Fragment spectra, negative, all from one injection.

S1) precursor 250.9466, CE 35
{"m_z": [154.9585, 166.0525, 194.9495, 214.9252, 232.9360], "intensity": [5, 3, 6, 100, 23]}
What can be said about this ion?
Reads as inorganic or metal-containing ion. Retention 18.3 min.

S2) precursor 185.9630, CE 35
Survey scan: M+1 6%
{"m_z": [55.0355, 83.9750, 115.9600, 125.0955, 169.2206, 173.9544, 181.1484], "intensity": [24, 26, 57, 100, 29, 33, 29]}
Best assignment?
Reads as inorganic or metal-containing ion. A better scan would help confirm this. Retention 18.9 min.

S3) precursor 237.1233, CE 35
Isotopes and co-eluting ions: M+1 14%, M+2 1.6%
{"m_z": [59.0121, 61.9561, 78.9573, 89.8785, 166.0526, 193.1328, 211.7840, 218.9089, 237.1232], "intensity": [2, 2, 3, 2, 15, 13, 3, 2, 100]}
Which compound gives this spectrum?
Ion formula probably C12H17N2O3-. A better scan would help confirm this. Retention 18.5 min.

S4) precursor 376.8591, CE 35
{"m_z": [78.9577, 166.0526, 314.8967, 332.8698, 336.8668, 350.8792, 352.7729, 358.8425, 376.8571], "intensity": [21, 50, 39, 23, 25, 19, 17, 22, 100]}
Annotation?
Reads as inorganic or metal-containing ion. Retention 18.5 min.

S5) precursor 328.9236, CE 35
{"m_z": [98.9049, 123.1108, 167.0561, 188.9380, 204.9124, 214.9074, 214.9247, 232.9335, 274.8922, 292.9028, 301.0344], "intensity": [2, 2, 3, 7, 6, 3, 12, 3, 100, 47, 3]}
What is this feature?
Reads as inorganic or metal-containing ion. Retention 18.3 min.

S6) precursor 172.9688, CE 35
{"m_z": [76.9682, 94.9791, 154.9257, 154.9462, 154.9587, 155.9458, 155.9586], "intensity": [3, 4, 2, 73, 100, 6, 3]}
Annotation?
Reads as inorganic or metal-containing ion. Retention 18.8 min.

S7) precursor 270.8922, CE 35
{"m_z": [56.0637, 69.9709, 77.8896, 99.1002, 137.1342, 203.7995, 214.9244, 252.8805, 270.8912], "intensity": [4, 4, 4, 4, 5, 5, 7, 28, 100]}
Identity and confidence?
Reads as inorganic or metal-containing ion. Retention 18.4 min.

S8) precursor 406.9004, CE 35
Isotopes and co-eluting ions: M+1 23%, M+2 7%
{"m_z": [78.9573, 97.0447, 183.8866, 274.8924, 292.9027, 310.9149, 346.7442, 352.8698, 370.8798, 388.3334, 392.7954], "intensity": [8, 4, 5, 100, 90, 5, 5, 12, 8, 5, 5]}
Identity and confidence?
Reads as inorganic or metal-containing ion. Retention 18.9 min.

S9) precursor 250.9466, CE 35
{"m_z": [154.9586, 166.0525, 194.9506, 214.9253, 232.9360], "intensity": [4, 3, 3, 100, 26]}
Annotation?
Reads as inorganic or metal-containing ion. Retention 19.1 min.

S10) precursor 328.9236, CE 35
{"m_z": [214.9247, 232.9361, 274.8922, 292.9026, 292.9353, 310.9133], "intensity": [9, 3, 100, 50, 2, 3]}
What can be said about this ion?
Reads as inorganic or metal-containing ion. Retention 19.2 min.

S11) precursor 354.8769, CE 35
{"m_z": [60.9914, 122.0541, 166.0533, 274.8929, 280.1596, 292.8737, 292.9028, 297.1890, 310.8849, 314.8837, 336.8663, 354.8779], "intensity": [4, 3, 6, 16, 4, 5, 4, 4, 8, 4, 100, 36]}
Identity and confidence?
Reads as inorganic or metal-containing ion. Retention 18.4 min.

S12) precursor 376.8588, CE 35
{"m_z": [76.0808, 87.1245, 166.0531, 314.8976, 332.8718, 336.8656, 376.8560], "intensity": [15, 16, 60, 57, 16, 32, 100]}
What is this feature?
Reads as inorganic or metal-containing ion. Retention 19.1 min.

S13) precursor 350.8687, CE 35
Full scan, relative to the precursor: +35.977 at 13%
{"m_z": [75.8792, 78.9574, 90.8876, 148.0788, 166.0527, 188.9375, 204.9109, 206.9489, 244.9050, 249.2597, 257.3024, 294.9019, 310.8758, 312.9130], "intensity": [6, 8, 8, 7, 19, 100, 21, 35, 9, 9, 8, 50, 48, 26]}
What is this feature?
Reads as inorganic or metal-containing ion. Retention 18.3 min.

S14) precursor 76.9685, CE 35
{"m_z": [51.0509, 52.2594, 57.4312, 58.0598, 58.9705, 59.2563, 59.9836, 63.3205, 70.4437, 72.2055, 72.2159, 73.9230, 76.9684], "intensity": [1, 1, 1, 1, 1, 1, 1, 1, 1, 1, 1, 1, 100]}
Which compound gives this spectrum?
Reads as inorganic or metal-containing ion. Retention 18.3 min.

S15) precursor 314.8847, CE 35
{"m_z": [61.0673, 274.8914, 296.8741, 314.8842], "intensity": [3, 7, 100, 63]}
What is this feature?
Reads as inorganic or metal-containing ion. A better scan would help confirm this. Retention 18.6 min.

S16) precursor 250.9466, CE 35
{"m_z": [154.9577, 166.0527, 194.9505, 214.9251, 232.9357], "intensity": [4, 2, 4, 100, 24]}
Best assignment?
Reads as inorganic or metal-containing ion. Retention 18.7 min.

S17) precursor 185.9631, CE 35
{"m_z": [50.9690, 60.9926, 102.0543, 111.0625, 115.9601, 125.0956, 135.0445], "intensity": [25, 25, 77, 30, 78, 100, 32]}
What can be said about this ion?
Reads as inorganic or metal-containing ion. A better scan would help confirm this. Retention 18.4 min.

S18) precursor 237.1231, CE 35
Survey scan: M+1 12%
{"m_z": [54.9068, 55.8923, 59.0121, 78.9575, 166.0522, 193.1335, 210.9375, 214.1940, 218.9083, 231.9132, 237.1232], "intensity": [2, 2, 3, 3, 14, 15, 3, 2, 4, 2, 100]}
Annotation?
Ion formula probably C12H17N2O3-. A better scan would help confirm this. Retention 18.9 min.

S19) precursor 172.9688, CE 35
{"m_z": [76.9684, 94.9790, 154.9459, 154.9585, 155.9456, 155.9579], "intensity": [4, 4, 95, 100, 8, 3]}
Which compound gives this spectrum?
Reads as inorganic or metal-containing ion. The spectrum may be mixed. Retention 18.4 min.

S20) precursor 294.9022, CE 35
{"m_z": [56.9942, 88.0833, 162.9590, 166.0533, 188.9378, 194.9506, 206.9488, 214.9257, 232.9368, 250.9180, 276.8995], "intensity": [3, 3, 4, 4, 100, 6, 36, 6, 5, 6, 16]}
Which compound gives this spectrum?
Reads as inorganic or metal-containing ion. Retention 18.1 min.

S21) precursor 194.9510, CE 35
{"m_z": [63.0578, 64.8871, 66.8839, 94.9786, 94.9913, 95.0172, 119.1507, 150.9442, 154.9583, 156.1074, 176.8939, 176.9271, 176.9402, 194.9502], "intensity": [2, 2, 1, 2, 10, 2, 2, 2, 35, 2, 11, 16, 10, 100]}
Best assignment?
Reads as inorganic or metal-containing ion. Retention 18.6 min.

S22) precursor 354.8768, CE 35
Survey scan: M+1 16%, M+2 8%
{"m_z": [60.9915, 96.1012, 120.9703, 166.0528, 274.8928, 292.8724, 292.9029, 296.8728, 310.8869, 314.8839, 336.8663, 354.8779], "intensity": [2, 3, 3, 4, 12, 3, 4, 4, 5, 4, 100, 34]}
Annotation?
Reads as inorganic or metal-containing ion. Retention 18.8 min.

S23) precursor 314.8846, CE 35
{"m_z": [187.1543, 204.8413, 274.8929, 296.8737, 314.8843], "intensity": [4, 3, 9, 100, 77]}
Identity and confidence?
Reads as inorganic or metal-containing ion. Retention 19.0 min.

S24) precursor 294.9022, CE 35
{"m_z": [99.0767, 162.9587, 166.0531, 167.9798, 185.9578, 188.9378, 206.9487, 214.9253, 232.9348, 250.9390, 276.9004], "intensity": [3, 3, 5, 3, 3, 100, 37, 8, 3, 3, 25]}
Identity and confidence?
Reads as inorganic or metal-containing ion. Retention 19.1 min.

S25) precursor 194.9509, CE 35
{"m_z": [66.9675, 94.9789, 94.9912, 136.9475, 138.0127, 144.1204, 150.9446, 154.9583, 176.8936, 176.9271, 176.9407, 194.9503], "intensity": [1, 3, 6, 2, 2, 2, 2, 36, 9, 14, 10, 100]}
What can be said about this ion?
Reads as inorganic or metal-containing ion. Retention 19.0 min.

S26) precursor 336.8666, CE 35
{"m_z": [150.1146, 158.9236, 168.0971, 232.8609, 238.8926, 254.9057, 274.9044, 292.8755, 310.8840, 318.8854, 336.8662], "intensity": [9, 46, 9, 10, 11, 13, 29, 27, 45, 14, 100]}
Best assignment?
Reads as inorganic or metal-containing ion. Retention 18.7 min.

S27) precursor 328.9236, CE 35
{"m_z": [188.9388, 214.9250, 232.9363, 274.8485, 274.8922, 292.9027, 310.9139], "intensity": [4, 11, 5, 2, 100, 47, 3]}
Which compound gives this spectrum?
Reads as inorganic or metal-containing ion. Retention 18.7 min.

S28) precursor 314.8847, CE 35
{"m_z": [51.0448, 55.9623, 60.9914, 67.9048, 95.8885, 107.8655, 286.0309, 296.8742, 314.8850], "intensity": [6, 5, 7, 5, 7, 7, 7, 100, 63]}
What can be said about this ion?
Reads as inorganic or metal-containing ion. Retention 18.1 min.

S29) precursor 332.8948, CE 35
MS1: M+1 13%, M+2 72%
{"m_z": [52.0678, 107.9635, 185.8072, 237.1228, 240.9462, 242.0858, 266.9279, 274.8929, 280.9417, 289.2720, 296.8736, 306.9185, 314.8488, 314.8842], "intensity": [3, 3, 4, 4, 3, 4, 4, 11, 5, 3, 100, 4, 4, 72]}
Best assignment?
Reads as inorganic or metal-containing ion. Retention 18.8 min.

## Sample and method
Source: Mus musculus
Instrument: Thermo Q Exactive Orbitrap
Health: normal pregnancy (euglycemic)
Genotype: wild type dam
Material: maternal serum
Treatment: 13C-glucose infusion of dam for 3 hours
Time: embryonic day 18
Sample: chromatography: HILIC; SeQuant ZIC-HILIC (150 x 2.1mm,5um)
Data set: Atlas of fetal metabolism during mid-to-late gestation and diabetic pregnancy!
